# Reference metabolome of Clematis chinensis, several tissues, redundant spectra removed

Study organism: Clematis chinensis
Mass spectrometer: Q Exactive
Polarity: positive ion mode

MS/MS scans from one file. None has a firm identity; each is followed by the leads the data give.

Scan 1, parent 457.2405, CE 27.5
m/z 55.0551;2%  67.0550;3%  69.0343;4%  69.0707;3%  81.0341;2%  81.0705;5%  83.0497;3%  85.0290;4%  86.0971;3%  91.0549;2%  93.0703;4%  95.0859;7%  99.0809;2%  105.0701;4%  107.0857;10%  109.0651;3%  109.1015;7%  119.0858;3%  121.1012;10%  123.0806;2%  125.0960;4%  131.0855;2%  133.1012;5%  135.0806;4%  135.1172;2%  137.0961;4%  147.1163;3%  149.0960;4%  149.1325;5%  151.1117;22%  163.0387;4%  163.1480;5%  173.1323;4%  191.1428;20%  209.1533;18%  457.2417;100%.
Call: Small ions: 173.1323 C13H17+, 163.1480 C12H19+, 149.1325 C11H17+, 147.1163 C11H15+, 135.1172 C10H15+, 135.0806 C9H11O+, 133.1012 C10H13+, 131.0855 C10H11+, 123.0806 C8H11O+, 121.1012 C9H13+, 119.0858 C9H11+, 109.1015 C8H13+, 109.0651 C7H9O+, 107.0857 C8H11+, 105.0701 C8H9+, 99.0809 C6H11O+, 95.0859 C7H11+, 93.0703 C7H9+, 91.0549 C7H7+, 86.0971 C5H12N+, 85.0290 C4H5O2+, 83.0497 C5H7O+, 81.0705 C6H9+, 81.0341 C5H5O+, 69.0707 C5H9+, 69.0343 C4H5O+, 67.0550 C5H7+. Formula: undetermined. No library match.

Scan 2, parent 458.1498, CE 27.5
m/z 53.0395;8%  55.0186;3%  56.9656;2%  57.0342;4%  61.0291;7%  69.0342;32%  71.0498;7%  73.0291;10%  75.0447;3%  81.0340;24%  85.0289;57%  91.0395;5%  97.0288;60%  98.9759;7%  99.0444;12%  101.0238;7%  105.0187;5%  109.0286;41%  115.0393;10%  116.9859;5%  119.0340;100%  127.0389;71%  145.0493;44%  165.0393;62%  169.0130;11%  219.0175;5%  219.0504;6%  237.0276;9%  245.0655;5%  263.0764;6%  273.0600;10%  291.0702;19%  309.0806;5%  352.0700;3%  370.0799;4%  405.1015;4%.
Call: Small ions: 115.0393 C5H7O3+, 109.0286 C6H5O2+, 105.0187 C3H5O4+, 101.0238 C4H5O3+, 99.0444 C5H7O2+, 97.0288 C5H5O2+, 85.0289 C4H5O2+, 81.0340 C5H5O+, 73.0291 C3H5O2+, 71.0498 C4H7O+, 69.0342 C4H5O+, 61.0291 C2H5O2+. Formula: undetermined. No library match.

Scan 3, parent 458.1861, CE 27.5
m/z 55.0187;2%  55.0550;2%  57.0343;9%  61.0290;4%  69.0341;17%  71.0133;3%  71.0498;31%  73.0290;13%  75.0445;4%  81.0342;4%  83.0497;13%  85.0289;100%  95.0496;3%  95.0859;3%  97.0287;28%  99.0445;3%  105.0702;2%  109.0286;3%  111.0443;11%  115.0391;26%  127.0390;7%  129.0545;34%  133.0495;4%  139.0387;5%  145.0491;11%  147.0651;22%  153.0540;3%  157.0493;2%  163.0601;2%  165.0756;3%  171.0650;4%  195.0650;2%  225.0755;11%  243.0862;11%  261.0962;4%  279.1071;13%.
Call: Ion C17H32NO13+, likely [M+NH4]+ of C17H28O13; structure open.
Fragment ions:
- m/z 57.0343 C3H5O+
- m/z 61.0290 C2H5O2+
- m/z 69.0341 C4H5O+
- m/z 71.0498 C4H7O+
- m/z 73.0290 C3H5O2+
- m/z 81.0342 C5H5O+
- m/z 83.0497 C5H7O+
- m/z 85.0289 C4H5O2+
- m/z 97.0287 C5H5O2+
- m/z 111.0443 C6H7O2+
- m/z 115.0391 C5H7O3+
- m/z 127.0390 C6H7O3+
- m/z 129.0545 C6H9O3+
- m/z 133.0495 C5H9O4+
- m/z 139.0387 C7H7O3+
- m/z 145.0491 C6H9O4+
- m/z 147.0651 C6H11O4+
- m/z 225.0755 C11H13O5+
- m/z 243.0862 C11H15O6+
- m/z 261.0962 C11H17O7+
- m/z 279.1071 C11H19O8+
Candidates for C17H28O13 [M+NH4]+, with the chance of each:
- COC1OC(COC2OC(CO)C(O)C2O)C2(OC3OC(CO)C(O)C3O)COC12 (20%)
- COC1OC(CO)C(O)C(OC2OC3COC(C)(C(=O)O)OC3C(OC)C2O)C1O (8%)
- CC(=O)OCCC1OCC2OC(OC3OC(CO)C(O)C(O)C3O)C(O)C(O)C2O1 (4%)
- none of these (68%)

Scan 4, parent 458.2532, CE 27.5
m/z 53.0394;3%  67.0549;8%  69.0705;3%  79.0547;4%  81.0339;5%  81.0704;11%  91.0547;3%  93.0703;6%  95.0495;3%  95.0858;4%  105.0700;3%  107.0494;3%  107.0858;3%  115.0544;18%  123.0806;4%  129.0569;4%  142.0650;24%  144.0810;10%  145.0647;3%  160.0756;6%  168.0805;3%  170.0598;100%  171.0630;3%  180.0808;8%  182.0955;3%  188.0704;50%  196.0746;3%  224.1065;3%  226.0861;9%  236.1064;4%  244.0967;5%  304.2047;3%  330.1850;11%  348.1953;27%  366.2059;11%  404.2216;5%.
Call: Ion formula probably C26H36NO6+.
Fragment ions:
- m/z 67.0549 C5H7+
- m/z 79.0547 C6H7+
- m/z 81.0339 C5H5O+
- m/z 81.0704 C6H9+
- m/z 93.0703 C7H9+
- m/z 95.0858 C7H11+
- m/z 115.0544 C9H7+
- m/z 142.0650 C10H8N+
- m/z 144.0810 C10H10N+
- m/z 160.0756 C10H10NO+
- m/z 170.0598 C11H8NO+
- m/z 180.0808 C13H10N+
- m/z 188.0704 C11H10NO2+
- m/z 226.0861 C14H12NO2+
- m/z 244.0967 C14H14NO3+
- m/z 330.1850 C23H24NO+
- m/z 348.1953 C23H26NO2+
- m/z 366.2059 C23H28NO3+
- m/z 404.2216 C26H30NO3+

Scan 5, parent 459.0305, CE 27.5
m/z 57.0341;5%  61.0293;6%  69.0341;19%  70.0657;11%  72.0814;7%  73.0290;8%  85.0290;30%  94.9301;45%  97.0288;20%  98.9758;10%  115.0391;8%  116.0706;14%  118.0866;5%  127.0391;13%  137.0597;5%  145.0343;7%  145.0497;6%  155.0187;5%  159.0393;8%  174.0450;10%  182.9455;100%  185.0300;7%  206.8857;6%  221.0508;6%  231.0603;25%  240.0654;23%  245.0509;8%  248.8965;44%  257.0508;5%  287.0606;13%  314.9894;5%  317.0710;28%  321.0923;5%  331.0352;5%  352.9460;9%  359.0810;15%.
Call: Small ions: 127.0391 C6H7O3+, 116.0706 C5H10NO2+, 115.0391 C5H7O3+, 97.0288 C5H5O2+, 85.0290 C4H5O2+, 73.0290 C3H5O2+, 72.0814 C4H10N+, 70.0657 C4H8N+, 69.0341 C4H5O+, 57.0341 C3H5O+. Formula: undetermined. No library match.

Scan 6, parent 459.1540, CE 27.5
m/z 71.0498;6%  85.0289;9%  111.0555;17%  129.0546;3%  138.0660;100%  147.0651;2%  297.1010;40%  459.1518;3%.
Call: Mass differences fit C6H10O5 to 297.1010. Small ions: 138.0660 C6H8N3O+, 111.0555 C5H7N2O+, 85.0289 C4H5O2+, 71.0498 C4H7O+. Formula candidates: C18H27N4O8S+ (96% of fragment height). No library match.

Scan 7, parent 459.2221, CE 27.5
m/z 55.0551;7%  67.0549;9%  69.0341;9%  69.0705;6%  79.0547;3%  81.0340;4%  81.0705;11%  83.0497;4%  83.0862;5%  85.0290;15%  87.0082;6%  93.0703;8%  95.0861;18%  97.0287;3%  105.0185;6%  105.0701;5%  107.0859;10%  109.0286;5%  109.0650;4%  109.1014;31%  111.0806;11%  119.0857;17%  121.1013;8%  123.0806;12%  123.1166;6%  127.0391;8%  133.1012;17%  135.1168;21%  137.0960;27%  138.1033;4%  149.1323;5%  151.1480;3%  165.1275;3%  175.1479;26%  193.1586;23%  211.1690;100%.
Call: Tentatively CC1=CC(=O)CC(C)(C)C1CCC(C)OC1OC(COC(=O)CC(=O)O)C(O)C(O)C1O or a related isomer (C22H34O10, [M+H]+).
Fragment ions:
- m/z 55.0551 C4H7+
- m/z 67.0549 C5H7+
- m/z 69.0341 C4H5O+
- m/z 69.0705 C5H9+
- m/z 81.0705 C6H9+
- m/z 83.0862 C6H11+
- m/z 85.0290 C4H5O2+
- m/z 87.0082 C3H3O3+
- m/z 93.0703 C7H9+
- m/z 95.0861 C7H11+
- m/z 105.0185 C3H5O4+
- m/z 105.0701 C8H9+
- m/z 107.0859 C8H11+
- m/z 109.0286 C6H5O2+
- m/z 109.1014 C8H13+
- m/z 111.0806 C7H11O+
- m/z 119.0857 C9H11+
- m/z 121.1013 C9H13+
- m/z 123.0806 C8H11O+
- m/z 123.1166 C9H15+
- m/z 127.0391 C6H7O3+
- m/z 133.1012 C10H13+
- m/z 135.1168 C10H15+
- m/z 137.0960 C9H13O+
- m/z 149.1323 C11H17+
- m/z 175.1479 C13H19+
- m/z 193.1586 C13H21O+
- m/z 211.1690 C13H23O2+
Candidates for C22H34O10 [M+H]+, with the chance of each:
- CC1=CC(=O)CC(C)(C)C1CCC(C)OC1OC(COC(=O)CC(=O)O)C(O)C(O)C1O (67%)
- none of these (33%)

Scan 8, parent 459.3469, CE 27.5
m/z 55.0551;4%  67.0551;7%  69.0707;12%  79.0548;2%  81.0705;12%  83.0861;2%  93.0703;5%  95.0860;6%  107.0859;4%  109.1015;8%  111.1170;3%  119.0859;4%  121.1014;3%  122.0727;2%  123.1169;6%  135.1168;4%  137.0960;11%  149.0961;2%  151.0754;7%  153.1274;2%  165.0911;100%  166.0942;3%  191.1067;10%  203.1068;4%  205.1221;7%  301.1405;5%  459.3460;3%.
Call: Ion C29H47O4+, likely [M+H]+ of C29H46O4; structure open.
Fragment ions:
- m/z 67.0551 C5H7+
- m/z 69.0707 C5H9+
- m/z 81.0705 C6H9+
- m/z 93.0703 C7H9+
- m/z 95.0860 C7H11+
- m/z 107.0859 C8H11+
- m/z 109.1015 C8H13+
- m/z 123.1169 C9H15+
- m/z 137.0960 C9H13O+
- m/z 151.0754 C9H11O2+
- m/z 165.0911 C10H13O2+
- m/z 191.1067 C12H15O2+
- m/z 205.1221 C13H17O2+
- m/z 459.3460 C29H47O4+ (precursor)

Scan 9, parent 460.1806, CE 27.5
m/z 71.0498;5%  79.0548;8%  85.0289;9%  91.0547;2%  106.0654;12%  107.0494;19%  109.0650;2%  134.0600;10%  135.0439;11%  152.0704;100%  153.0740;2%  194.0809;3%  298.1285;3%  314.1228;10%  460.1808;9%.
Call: Ion C20H30NO11+, likely [M+H]+ of C20H29NO11; structure open.
Fragment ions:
- m/z 71.0498 C4H7O+
- m/z 79.0548 C6H7+
- m/z 85.0289 C4H5O2+
- m/z 106.0654 C7H8N+
- m/z 107.0494 C7H7O+
- m/z 134.0600 C8H8NO+
- m/z 135.0439 C8H7O2+
- m/z 152.0704 C8H10NO2+
- m/z 314.1228 C14H20NO7+
- m/z 460.1808 C20H30NO11+ (precursor)

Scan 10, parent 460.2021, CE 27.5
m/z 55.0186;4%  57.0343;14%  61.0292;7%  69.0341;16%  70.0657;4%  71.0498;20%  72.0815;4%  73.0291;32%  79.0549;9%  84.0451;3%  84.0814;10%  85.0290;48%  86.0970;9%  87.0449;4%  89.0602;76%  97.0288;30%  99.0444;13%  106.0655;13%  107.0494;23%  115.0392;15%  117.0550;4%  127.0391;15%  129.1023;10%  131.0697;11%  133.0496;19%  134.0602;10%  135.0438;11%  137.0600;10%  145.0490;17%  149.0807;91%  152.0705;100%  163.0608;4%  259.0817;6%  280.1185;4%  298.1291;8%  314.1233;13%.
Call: Ion formula probably C17H34NO13+.
Fragment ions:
- m/z 55.0186 C3H3O+
- m/z 57.0343 C3H5O+
- m/z 61.0292 C2H5O2+
- m/z 69.0341 C4H5O+
- m/z 71.0498 C4H7O+
- m/z 73.0291 C3H5O2+
- m/z 79.0549 C6H7+
- m/z 85.0290 C4H5O2+
- m/z 87.0449 C4H7O2+
- m/z 89.0602 C4H9O2+
- m/z 97.0288 C5H5O2+
- m/z 99.0444 C5H7O2+
- m/z 107.0494 C7H7O+
- m/z 115.0392 C5H7O3+
- m/z 117.0550 C5H9O3+
- m/z 127.0391 C6H7O3+
- m/z 131.0697 C6H11O3+
- m/z 133.0496 C5H9O4+
- m/z 135.0438 C8H7O2+
- m/z 137.0600 C8H9O2+
- m/z 145.0490 C6H9O4+
- m/z 149.0807 C6H13O4+
- m/z 152.0705 C8H10NO2+
- m/z 163.0608 C6H11O5+
- m/z 298.1291 C14H20NO6+
- m/z 314.1233 C14H20NO7+

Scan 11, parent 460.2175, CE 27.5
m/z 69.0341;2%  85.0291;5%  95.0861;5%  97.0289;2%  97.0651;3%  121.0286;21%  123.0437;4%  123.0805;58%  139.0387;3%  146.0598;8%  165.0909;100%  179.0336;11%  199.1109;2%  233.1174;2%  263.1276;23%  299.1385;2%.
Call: Ion formula probably C21H34NO10+.
Fragment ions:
- m/z 85.0291 C4H5O2+
- m/z 95.0861 C7H11+
- m/z 121.0286 C7H5O2+
- m/z 123.0437 C7H7O2+
- m/z 123.0805 C8H11O+
- m/z 165.0909 C10H13O2+
- m/z 179.0336 C9H7O4+
- m/z 263.1276 C15H19O4+

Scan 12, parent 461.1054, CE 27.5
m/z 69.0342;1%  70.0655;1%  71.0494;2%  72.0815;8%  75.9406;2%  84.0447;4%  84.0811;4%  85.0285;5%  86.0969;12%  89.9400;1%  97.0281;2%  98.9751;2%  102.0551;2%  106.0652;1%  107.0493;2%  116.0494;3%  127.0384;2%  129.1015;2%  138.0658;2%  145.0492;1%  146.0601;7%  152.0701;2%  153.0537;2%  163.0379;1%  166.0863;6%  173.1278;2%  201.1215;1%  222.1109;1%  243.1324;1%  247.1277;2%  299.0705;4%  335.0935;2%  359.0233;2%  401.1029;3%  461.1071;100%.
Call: Small ions: 138.0658 C6H8N3O+, 116.0494 C8H6N+, 107.0493 C7H7O+, 106.0652 C7H8N+, 102.0551 C4H8NO2+, 86.0969 C5H12N+, 85.0285 C4H5O2+, 84.0811 C5H10N+, 84.0447 C4H6NO+, 72.0815 C4H10N+, 71.0494 C4H7O+, 70.0655 C4H8N+, 69.0342 C4H5O+. Often a marker: 86.0969 (leucine or isoleucine immonium), 84.0811 (lysine or pipecolate immonium), 84.0447 (glutamate or glutamine fragment); isomers are possible. Formula: undetermined. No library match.

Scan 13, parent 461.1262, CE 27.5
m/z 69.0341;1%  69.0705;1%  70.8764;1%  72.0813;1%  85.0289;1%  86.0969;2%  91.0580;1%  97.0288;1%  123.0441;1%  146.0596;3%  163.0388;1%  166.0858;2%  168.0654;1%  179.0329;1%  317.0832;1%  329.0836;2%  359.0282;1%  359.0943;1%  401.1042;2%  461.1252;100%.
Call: Mass differences fit C2H4O2 to 401.1042, C5H8O4 to 329.0836. Small ions: 123.0441 C7H7O2+, 97.0288 C5H5O2+, 86.0969 C5H12N+, 85.0289 C4H5O2+, 72.0813 C4H10N+, 69.0705 C5H9+, 69.0341 C4H5O+. Often a marker: 86.0969 (leucine or isoleucine immonium); isomers are possible. Formula: undetermined. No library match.

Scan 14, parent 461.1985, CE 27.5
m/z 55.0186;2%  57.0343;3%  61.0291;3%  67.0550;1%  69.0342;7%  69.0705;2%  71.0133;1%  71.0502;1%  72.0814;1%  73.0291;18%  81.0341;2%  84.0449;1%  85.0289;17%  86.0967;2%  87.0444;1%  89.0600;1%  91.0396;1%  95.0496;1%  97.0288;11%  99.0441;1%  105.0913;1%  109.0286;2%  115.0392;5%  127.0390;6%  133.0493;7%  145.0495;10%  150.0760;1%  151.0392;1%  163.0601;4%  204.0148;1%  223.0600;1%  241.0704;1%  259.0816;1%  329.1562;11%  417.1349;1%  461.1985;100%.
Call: Mass differences fit C5H8O4 to 329.1562. Small ions: 127.0390 C6H7O3+, 115.0392 C5H7O3+, 109.0286 C6H5O2+, 105.0913 C5H13O2+, 99.0441 C5H7O2+, 97.0288 C5H5O2+, 91.0396 C3H7O3+, 89.0600 C4H9O2+, 87.0444 C4H7O2+, 86.0967 C5H12N+, 85.0289 C4H5O2+, 81.0341 C5H5O+, 73.0291 C3H5O2+, 71.0133 C3H3O2+, 69.0705 C5H9+, 69.0342 C4H5O+, 61.0291 C2H5O2+, 57.0343 C3H5O+, 55.0186 C3H3O+. Formula candidates: C16H33N2O13+ (97% of fragment height). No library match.

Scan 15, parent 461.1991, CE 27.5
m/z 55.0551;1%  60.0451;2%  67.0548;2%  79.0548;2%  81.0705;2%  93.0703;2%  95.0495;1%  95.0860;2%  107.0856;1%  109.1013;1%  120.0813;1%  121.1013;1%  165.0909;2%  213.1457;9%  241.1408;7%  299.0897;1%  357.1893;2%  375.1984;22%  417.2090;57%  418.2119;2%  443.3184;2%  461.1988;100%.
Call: Ion formula probably C19H34NaO11+.
Fragment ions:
- m/z 79.0548 C6H7+
- m/z 81.0705 C6H9+
- m/z 213.1457 C10H22NaO3+
- m/z 241.1408 C11H22NaO4+
- m/z 375.1984 C16H32NaO8+
- m/z 417.2090 C18H34NaO9+
- m/z 461.1988 C19H34NaO11+ (precursor)

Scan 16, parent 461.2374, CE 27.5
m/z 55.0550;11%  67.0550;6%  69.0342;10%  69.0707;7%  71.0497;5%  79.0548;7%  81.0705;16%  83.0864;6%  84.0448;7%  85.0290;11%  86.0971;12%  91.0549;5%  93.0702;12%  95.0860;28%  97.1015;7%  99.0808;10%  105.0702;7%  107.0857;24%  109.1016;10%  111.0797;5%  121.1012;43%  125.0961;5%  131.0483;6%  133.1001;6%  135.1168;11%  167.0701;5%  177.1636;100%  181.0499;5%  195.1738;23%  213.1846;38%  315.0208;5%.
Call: Small ions: 135.1168 C10H15+, 121.1012 C9H13+, 109.1016 C8H13+, 107.0857 C8H11+, 105.0702 C8H9+, 99.0808 C6H11O+, 97.1015 C7H13+, 95.0860 C7H11+, 93.0702 C7H9+, 86.0971 C5H12N+, 85.0290 C4H5O2+, 84.0448 C4H6NO+, 83.0864 C6H11+, 81.0705 C6H9+, 79.0548 C6H7+, 71.0497 C4H7O+, 69.0707 C5H9+, 69.0342 C4H5O+, 67.0550 C5H7+, 55.0550 C4H7+. Formula: undetermined. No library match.
